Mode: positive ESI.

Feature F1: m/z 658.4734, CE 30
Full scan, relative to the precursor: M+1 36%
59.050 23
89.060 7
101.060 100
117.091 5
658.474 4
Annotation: C32H68NO12+; most likely C32H64O12 as [M+NH4]+. No structure assigned. Confidence 0.74. RT 805 s.
Candidates for C32H64O12 [M+NH4]+, with the chance of each: CC(=O)OC(C)COC(C)COC(C)COC(C)COC(C)COC(C)COC(C)COC(C)COC(C)COC(C)CO (in silico) (6%); CC(=O)OCC(C)OCC(C)OCC(C)OCC(C)OCC(C)OCC(C)OCC(C)OCC(C)OCC(C)OCC(C)O (in silico) (4%); CCC(=O)OCCOCC(C)OCC(C)OCC(C)OCC(C)OCC(C)OCC(C)OCC(C)OCC(C)OCC(C)O (in silico) (3%); not listed (87%)

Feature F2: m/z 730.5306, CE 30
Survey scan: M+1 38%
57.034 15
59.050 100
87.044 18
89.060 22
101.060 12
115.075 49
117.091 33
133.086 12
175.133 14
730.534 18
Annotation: C36H76NO13+; most likely C36H72O13 as [M+NH4]+. No structure assigned. Confidence 0.78. RT 806 s.
Candidates for C36H72O13 [M+NH4]+, with the chance of each: CC(O)COC(C)COC(C)COC(C)COC(C)COC(C)COC(C)COC(C)COC(C)COC(C)COC(C)COCC1CO1 (in silico) (11%); CC(CO)OCC(C)OCC(C)OCC(C)OCC(C)OCC(C)OCC(C)OCC(C)OCC(C)OCC(C)OCC(C)OCC1CO1 (in silico) (3%); not listed (86%)

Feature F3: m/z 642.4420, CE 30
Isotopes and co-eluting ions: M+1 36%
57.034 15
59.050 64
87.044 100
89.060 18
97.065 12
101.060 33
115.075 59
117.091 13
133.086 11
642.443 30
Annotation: Small ions: 115.075 C6H11O2+, 101.060 C5H9O2+, 89.060 C4H9O2+, 87.044 C4H7O2+, 59.050 C3H7O+. Often a marker: 89.060 (polyethylene glycol unit); isomers are possible. Candidate ion formulas, none certain: C31H64NO12+ (100% of fragment height). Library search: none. RT 807 s.

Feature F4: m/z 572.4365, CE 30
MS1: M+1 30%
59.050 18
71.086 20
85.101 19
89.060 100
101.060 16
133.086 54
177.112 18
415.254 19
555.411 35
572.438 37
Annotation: Precursor loses NH3 to 555.411. Tentatively CCCCCCCCCCOCCOCCOCCOCCOCCOCCOCCOCCOCCO or a related isomer (C28H58O10, [M+NH4]+). Confidence 0.51. RT 808 s.
Candidates for C28H58O10 [M+NH4]+, with the chance of each: CCCCCCCCCCOCCOCCOCCOCCOCCOCCOCCOCCOCCO (51%); CC(C)CCCCCCCOCCOCCOCCOCCOCCOCCOCCOCCOCCO (4%); not listed (45%)

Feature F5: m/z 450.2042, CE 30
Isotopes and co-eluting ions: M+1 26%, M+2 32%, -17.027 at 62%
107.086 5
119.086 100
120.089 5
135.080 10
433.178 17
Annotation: Precursor loses NH3 to 433.178. Small ions: 119.086 C9H11+, 107.086 C8H11+. Candidate ion formulas, none certain: C25H28N3O5+ (94% of fragment height); C22H32N3O5S+ (94% of fragment height). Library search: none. RT 808 s.

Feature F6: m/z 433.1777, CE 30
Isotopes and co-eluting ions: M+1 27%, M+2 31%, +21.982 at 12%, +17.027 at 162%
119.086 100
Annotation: Small ions: 119.086 C9H11+. No formula scored well. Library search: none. RT 808 s.

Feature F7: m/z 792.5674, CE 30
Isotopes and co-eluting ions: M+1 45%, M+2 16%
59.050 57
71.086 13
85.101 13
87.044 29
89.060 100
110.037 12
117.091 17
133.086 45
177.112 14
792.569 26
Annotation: C38H82NO15+; most likely C38H78O15 as [M+NH4]+. No structure assigned. Confidence 0.77. RT 809 s.
Candidates for C38H78O15 [M+NH4]+, with the chance of each: CCCCCCCCCCOCCOCCOCCOCCOCCOCCOCCOCCOCCOCCOCCOCCOCCOCCO (47%); not listed (53%)

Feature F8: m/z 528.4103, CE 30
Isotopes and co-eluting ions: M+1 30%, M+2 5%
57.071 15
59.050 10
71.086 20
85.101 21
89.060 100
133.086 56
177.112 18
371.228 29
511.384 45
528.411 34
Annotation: Precursor loses NH3 to 511.384. Tentatively CCCCCCCCCCOCCOCCOCCOCCOCCOCCOCCOCCO or a related isomer (C26H54O9, [M+NH4]+). Confidence 0.59. RT 809 s.
Candidates for C26H54O9 [M+NH4]+, with the chance of each: CCCCCCCCCCOCCOCCOCCOCCOCCOCCOCCOCCO (59%); CC(C)CCCCCCCOCCOCCOCCOCCOCCOCCOCCOCCO (4%); not listed (37%)

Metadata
Mass spectrometer: Thermo Scientific Q Exactive Plus
